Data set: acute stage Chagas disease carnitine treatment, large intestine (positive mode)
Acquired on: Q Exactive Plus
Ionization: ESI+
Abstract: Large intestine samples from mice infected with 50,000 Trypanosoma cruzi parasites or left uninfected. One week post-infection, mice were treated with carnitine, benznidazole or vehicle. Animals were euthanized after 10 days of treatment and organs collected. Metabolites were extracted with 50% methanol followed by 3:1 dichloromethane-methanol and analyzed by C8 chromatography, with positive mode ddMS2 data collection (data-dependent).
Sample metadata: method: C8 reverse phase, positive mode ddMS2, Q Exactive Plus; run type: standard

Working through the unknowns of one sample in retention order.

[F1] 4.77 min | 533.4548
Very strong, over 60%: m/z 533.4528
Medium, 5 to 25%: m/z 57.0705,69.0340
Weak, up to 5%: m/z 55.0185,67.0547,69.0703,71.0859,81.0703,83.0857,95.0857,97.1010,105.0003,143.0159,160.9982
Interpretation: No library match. Tentative formulas, best first: C34H61O4+, score 0.34. Small ions: 97.1010 C7H13+, 95.0857 C7H11+, 83.0857 C6H11+, 81.0703 C6H9+, 71.0859 C5H11+, 69.0703 C5H9+, 69.0340 C4H5O+, 67.0547 C5H7+, 57.0705 C4H9+, 55.0185 C3H3O+.

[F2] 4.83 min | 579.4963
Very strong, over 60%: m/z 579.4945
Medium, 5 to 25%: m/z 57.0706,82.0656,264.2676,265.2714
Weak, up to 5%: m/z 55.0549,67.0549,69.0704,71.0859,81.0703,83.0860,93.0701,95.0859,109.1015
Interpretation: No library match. Formula: undetermined. Small ions: 109.1015 C8H13+, 95.0859 C7H11+, 93.0701 C7H9+, 83.0860 C6H11+, 82.0656 C5H8N+, 81.0703 C6H9+, 71.0859 C5H11+, 69.0704 C5H9+, 67.0549 C5H7+, 57.0706 C4H9+, 55.0549 C4H7+.

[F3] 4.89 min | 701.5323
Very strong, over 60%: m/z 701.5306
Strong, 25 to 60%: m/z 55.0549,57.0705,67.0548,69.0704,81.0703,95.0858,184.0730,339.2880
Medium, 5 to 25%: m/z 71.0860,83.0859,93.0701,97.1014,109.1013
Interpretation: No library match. Formula: undetermined. Small ions: 109.1013 C8H13+, 97.1014 C7H13+, 95.0858 C7H11+, 93.0701 C7H9+, 83.0859 C6H11+, 81.0703 C6H9+, 71.0860 C5H11+, 69.0704 C5H9+, 67.0548 C5H7+, 57.0705 C4H9+, 55.0549 C4H7+.

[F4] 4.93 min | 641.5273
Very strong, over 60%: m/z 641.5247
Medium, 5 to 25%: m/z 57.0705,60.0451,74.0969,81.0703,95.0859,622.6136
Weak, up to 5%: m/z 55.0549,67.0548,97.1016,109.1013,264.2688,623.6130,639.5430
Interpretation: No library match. Formula: undetermined. Small ions: 109.1013 C8H13+, 97.1016 C7H13+, 95.0859 C7H11+, 81.0703 C6H9+, 74.0969 C4H12N+, 67.0548 C5H7+, 60.0451 C2H6NO+, 57.0705 C4H9+, 55.0549 C4H7+.

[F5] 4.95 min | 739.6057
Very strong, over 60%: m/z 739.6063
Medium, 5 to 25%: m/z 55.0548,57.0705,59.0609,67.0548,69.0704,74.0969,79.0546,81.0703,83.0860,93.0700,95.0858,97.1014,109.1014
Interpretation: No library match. Formula: undetermined. Small ions: 109.1014 C8H13+, 97.1014 C7H13+, 95.0858 C7H11+, 93.0700 C7H9+, 83.0860 C6H11+, 81.0703 C6H9+, 79.0546 C6H7+, 74.0969 C4H12N+, 69.0704 C5H9+, 67.0548 C5H7+, 59.0609 C2H7N2+, 57.0705 C4H9+, 55.0548 C4H7+.

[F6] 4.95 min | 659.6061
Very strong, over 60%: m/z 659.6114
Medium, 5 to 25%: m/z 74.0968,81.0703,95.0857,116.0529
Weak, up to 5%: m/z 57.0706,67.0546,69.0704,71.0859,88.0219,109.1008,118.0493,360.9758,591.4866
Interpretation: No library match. Formula: undetermined. Small ions: 109.1008 C8H13+, 95.0857 C7H11+, 81.0703 C6H9+, 74.0968 C4H12N+, 71.0859 C5H11+, 69.0704 C5H9+, 67.0546 C5H7+, 57.0706 C4H9+.

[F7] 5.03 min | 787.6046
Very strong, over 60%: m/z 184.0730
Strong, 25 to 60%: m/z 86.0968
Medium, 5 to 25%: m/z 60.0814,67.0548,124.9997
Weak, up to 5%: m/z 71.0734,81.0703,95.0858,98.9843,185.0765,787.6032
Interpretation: Best ion formula, uncertain: C44H85NO8P+. What was isolated is the M+1 isotope of that ion.

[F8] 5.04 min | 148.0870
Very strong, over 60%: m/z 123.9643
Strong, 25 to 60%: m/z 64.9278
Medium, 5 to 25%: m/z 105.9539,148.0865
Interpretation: Best ion formula, uncertain: C8H10N3+. Some main peaks are unassigned, so the spectrum may be mixed.

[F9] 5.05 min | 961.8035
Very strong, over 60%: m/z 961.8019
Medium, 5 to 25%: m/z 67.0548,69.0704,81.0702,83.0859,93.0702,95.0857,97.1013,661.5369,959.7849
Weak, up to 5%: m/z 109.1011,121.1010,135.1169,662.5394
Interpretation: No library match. Formula: undetermined. Small ions: 135.1169 C10H15+, 121.1010 C9H13+, 109.1011 C8H13+, 97.1013 C7H13+, 95.0857 C7H11+, 93.0702 C7H9+, 83.0859 C6H11+, 81.0702 C6H9+, 69.0704 C5H9+, 67.0548 C5H7+.

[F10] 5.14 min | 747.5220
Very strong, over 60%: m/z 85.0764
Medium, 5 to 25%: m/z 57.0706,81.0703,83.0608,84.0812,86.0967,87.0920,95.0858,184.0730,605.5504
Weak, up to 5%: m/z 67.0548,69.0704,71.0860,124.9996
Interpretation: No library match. Formula: undetermined. Small ions: 95.0858 C7H11+, 87.0920 C4H11N2+, 86.0967 C5H12N+, 85.0764 C4H9N2+, 84.0812 C5H10N+, 83.0608 C4H7N2+, 81.0703 C6H9+, 57.0706 C4H9+. Often a marker: 84.0812 (lysine or pipecolate immonium); isomers are possible.

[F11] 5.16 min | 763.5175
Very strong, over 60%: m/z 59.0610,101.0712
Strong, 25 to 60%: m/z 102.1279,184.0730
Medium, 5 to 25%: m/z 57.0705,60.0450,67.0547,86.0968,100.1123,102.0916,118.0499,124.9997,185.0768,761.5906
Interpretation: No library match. Formula: undetermined. Small ions: 118.0499 C4H8NO3+, 102.1279 C6H16N+, 102.0916 C5H12NO+, 101.0712 C4H9N2O+, 100.1123 C6H14N+, 86.0968 C5H12N+, 67.0547 C5H7+, 60.0450 C2H6NO+, 59.0610 C2H7N2+, 57.0705 C4H9+.

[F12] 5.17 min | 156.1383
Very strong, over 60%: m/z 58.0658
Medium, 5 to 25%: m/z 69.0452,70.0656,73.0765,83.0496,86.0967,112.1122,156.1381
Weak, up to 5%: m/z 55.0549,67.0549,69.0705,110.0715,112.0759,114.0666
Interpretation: [M+H]+ of C9H17NO, probably Triacetonamine, CC1(C)CC(=O)CC(C)(C)N1.
Peaks: 55.0549 C4H7+ | 58.0658 C3H8N+ loss of C6H10O | 67.0549 C5H7+ loss of C4H11NO | 69.0705 C5H9+ loss of C4H9NO | 70.0656 C4H8N+ loss of C5H10O | 83.0496 C5H7O+ loss of C4H11N | 86.0967 C5H12N+ loss of C4H6O | 112.0759 C6H10NO+ loss of C3H8 | 112.1122 C7H14N+ loss of C2H4O | 156.1381 C9H18NO+ (precursor)
Ranked candidates for C9H17NO [M+H]+: 82% Triacetonamine, CC1(C)CC(=O)CC(C)(C)N1 | 18% not listed

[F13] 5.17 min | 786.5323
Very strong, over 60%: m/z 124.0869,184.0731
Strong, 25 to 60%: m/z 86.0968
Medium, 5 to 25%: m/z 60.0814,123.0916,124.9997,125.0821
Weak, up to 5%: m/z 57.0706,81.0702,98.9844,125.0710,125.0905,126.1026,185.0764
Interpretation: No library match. Formula: undetermined. Small ions: 125.0821 C5H9N4+, 124.0869 C6H10N3+, 123.0916 C7H11N2+, 86.0968 C5H12N+, 60.0814 C3H10N+.

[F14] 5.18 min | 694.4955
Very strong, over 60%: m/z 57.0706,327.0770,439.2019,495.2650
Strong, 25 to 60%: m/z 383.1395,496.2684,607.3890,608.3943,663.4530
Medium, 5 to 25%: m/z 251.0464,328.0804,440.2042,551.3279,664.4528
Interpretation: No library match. Formula: undetermined. Neutral losses: CH5N to 663.4530. Small ions: 57.0706 C4H9+.

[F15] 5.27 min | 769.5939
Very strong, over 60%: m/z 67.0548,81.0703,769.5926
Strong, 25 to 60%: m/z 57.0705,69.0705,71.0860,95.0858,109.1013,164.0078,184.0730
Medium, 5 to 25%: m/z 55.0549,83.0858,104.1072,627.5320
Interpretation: Likely the lipid PC O-36:4 (C44H82NO7P, [M+H]+). What was isolated is the M+1 isotope of that ion.

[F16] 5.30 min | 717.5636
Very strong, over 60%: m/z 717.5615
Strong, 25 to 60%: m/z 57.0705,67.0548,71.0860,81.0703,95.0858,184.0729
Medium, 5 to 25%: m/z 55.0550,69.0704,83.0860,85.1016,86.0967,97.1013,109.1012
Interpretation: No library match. Tentative formulas, best first: C39H77N2O9+, score 0.27. Small ions: 109.1012 C8H13+, 97.1013 C7H13+, 95.0858 C7H11+, 86.0967 C5H12N+, 85.1016 C6H13+, 83.0860 C6H11+, 81.0703 C6H9+, 71.0860 C5H11+, 69.0704 C5H9+, 67.0548 C5H7+, 57.0705 C4H9+, 55.0550 C4H7+.

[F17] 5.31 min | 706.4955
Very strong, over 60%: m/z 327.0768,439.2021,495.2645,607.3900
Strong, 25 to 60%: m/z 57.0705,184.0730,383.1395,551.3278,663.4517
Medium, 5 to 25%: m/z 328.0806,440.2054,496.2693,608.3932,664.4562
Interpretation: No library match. Formula: undetermined. Small ions: 57.0705 C4H9+.

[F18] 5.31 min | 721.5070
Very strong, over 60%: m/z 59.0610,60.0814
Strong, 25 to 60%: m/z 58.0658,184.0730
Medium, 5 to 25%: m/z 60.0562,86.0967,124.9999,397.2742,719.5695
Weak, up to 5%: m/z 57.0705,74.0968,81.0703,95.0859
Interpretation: Best ion formula, uncertain: C44H70N2O4P+. Another ion of the same compound would help confirm this.
Peaks: 57.0705 C4H9+ | 58.0658 C3H8N+ | 59.0610 C2H7N2+ | 60.0814 C3H10N+ | 86.0967 C5H12N+ | 95.0859 C7H11+ | 124.9999 C2H6O4P+ | 184.0730 C5H15NO4P+

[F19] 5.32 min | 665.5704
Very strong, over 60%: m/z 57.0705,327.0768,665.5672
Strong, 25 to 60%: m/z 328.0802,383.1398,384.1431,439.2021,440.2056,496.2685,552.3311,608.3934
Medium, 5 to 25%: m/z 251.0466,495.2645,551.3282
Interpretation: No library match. Formula: undetermined. Small ions: 57.0705 C4H9+.

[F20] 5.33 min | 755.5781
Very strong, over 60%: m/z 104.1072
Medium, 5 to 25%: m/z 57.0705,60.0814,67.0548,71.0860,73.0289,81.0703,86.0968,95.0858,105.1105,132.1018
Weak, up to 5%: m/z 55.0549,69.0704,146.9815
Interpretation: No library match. Tentative formulas, best first: C42H79N2O9+, score 0.50. Assuming C42H79N2O9+: fragment formulas: 132.1018 C6H14NO2+, 104.1072 C5H14NO+, 95.0858 C7H11+, 86.0968 C5H12N+, 81.0703 C6H9+, 73.0289 C3H5O2+, 71.0860 C5H11+, 69.0704 C5H9+, 67.0548 C5H7+, 60.0814 C3H10N+, 57.0705 C4H9+.

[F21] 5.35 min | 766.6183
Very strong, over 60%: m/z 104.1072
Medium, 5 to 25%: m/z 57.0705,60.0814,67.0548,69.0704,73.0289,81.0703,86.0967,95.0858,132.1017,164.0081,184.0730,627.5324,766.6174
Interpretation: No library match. Formula: undetermined. Small ions: 104.1072 C5H14NO+, 95.0858 C7H11+, 86.0967 C5H12N+, 81.0703 C6H9+, 73.0289 C3H5O2+, 69.0704 C5H9+, 67.0548 C5H7+, 60.0814 C3H10N+, 57.0705 C4H9+. Often a marker: 104.1072 (choline); isomers are possible.

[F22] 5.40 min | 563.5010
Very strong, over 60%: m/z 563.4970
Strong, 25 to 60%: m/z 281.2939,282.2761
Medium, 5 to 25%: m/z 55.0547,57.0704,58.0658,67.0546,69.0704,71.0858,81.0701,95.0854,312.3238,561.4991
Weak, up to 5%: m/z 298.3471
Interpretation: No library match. Formula: undetermined. Small ions: 95.0854 C7H11+, 81.0701 C6H9+, 71.0858 C5H11+, 69.0704 C5H9+, 67.0546 C5H7+, 58.0658 C3H8N+, 57.0704 C4H9+, 55.0547 C4H7+.

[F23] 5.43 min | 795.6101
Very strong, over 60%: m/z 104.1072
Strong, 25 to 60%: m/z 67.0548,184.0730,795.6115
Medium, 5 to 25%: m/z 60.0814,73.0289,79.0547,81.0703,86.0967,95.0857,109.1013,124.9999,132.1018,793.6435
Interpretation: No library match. Formula: undetermined. Small ions: 109.1013 C8H13+, 104.1072 C5H14NO+, 95.0857 C7H11+, 86.0967 C5H12N+, 81.0703 C6H9+, 79.0547 C6H7+, 73.0289 C3H5O2+, 67.0548 C5H7+, 60.0814 C3H10N+. Often a marker: 104.1072 (choline); isomers are possible.

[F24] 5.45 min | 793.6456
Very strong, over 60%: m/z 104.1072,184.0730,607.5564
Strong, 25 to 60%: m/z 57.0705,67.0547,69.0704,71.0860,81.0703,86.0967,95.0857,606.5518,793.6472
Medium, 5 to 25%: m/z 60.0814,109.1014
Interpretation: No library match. Formula: undetermined. Small ions: 109.1014 C8H13+, 104.1072 C5H14NO+, 95.0857 C7H11+, 86.0967 C5H12N+, 81.0703 C6H9+, 71.0860 C5H11+, 69.0704 C5H9+, 67.0547 C5H7+, 60.0814 C3H10N+, 57.0705 C4H9+. Often a marker: 104.1072 (choline); isomers are possible.

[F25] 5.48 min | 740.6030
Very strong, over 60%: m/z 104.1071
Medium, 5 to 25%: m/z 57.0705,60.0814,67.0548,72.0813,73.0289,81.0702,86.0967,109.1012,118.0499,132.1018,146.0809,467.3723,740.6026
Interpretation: Best ion formula, uncertain: C43H82NO8+.
Peaks: 57.0705 C4H9+ | 60.0814 C3H10N+ | 67.0548 C5H7+ | 72.0813 C4H10N+ | 73.0289 C3H5O2+ | 81.0702 C6H9+ | 86.0967 C5H12N+ | 104.1071 C5H14NO+ | 109.1012 C8H13+ | 118.0499 C4H8NO3+ | 132.1018 C6H14NO2+ | 146.0809 C6H12NO3+ | 467.3723 C28H51O5+ | 740.6026 C43H82NO8+ (precursor)

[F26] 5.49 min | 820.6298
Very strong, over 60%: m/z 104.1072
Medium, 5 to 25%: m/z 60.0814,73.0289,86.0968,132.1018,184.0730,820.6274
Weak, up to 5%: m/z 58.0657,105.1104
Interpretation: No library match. Formula: undetermined. Small ions: 104.1072 C5H14NO+, 86.0968 C5H12N+, 73.0289 C3H5O2+, 60.0814 C3H10N+. Often a marker: 104.1072 (choline); isomers are possible.

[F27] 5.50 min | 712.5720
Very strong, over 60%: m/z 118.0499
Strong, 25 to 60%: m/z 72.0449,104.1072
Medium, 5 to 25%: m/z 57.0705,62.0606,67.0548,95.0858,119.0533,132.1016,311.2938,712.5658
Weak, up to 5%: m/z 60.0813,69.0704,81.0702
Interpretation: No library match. Tentative formulas, best first: C41H78NO8+, score 0.87. If right, neutral C41H77NO8, [M+H]+. Assuming C41H78NO8+: assigned ions: 311.2938 C20H39O2+, 132.1016 C6H14NO2+, 118.0499 C4H8NO3+, 104.1072 C5H14NO+, 95.0858 C7H11+, 81.0702 C6H9+, 72.0449 C3H6NO+, 69.0704 C5H9+, 67.0548 C5H7+, 62.0606 C2H8NO+, 60.0813 C3H10N+, 57.0705 C4H9+.

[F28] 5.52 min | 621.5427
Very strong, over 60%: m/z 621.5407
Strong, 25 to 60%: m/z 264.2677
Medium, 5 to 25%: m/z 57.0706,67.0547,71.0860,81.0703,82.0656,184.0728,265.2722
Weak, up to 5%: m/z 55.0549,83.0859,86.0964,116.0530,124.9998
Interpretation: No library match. Formula: undetermined. Small ions: 86.0964 C5H12N+, 83.0859 C6H11+, 82.0656 C5H8N+, 81.0703 C6H9+, 71.0860 C5H11+, 67.0547 C5H7+, 57.0706 C4H9+, 55.0549 C4H7+.

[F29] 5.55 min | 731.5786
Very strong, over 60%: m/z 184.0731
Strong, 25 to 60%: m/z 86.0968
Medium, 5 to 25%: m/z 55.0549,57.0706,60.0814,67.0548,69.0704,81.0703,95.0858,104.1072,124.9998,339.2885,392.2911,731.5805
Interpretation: Best ion formula, uncertain: C41H81NO7P+. What was isolated is the M+1 isotope of that ion.
